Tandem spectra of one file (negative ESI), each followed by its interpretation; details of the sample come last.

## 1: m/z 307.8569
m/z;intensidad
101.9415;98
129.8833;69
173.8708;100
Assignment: Reads as inorganic or metal-containing ion. A better scan would help confirm this. Retention time: 11.8 min. Energy setting: 30.

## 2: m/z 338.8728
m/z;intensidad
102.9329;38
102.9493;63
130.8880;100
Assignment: Reads as inorganic or metal-containing ion. A better scan would help confirm this. Retention time: 11.8 min. Energy setting: 30.

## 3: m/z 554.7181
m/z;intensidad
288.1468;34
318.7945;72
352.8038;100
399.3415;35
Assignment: Reads as inorganic or metal-containing ion. A better scan would help confirm this. Retention time: 11.8 min. Energy setting: 30.

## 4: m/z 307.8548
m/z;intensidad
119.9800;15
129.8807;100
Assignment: Reads as inorganic or metal-containing ion. A better scan would help confirm this. Retention time: 11.8 min. Energy setting: 30.

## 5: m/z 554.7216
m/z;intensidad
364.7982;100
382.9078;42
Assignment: Reads as inorganic or metal-containing ion. A better scan would help confirm this. Retention time: 11.8 min. Energy setting: 30.

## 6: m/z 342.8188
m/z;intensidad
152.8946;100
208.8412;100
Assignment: Reads as inorganic or metal-containing ion. A better scan would help confirm this. Retention time: 11.9 min. Energy setting: 30.

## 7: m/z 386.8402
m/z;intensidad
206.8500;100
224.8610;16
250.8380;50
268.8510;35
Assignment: Reads as inorganic or metal-containing ion. Retention time: 11.9 min. Energy setting: 30.

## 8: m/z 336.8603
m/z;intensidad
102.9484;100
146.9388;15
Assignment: Reads as inorganic or metal-containing ion. Retention time: 11.9 min. Energy setting: 30.

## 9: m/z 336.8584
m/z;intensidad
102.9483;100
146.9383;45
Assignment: Reads as inorganic or metal-containing ion. Retention time: 11.9 min. Energy setting: 30.

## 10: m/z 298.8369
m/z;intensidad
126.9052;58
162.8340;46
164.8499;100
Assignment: Reads as inorganic or metal-containing ion. Retention time: 12.0 min. Energy setting: 30.

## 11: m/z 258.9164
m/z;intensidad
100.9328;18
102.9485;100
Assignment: Reads as inorganic or metal-containing ion. A better scan would help confirm this. Retention time: 12.0 min. Energy setting: 30.

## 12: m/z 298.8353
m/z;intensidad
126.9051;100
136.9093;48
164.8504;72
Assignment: Reads as inorganic or metal-containing ion. Retention time: 12.0 min. Energy setting: 30.

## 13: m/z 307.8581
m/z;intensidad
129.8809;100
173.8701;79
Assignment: Reads as inorganic or metal-containing ion. A better scan would help confirm this. Retention time: 12.1 min. Energy setting: 30.

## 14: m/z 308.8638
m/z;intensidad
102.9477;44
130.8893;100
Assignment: Reads as inorganic or metal-containing ion. A better scan would help confirm this. Retention time: 12.1 min. Energy setting: 30.

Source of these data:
Source: Ipomoea batatas
Acquired on: Shimadzu LCMS-9030
Material: leaves
Extract: 80% methanol
Strain: Blesbok
Method: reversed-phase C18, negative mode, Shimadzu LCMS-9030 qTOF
Run details: chromatography: Reversed phase; Shim pack Velox C18 (100 x 2.1 mm, 2.7 um)
Data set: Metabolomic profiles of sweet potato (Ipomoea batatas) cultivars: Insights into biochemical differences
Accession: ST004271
